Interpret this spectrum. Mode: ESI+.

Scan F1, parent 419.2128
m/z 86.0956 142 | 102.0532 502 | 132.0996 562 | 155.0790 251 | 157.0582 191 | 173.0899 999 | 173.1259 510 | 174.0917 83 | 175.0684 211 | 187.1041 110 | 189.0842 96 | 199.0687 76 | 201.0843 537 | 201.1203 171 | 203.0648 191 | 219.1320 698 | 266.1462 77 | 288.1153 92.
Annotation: C17H31N4O8+; most likely C17H30N4O8 as [M+H]+. No structure assigned. This scan alone may not settle the call. Retention 1.2 min.

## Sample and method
Sample origin: Mus musculus
Acquired on: impact
Method: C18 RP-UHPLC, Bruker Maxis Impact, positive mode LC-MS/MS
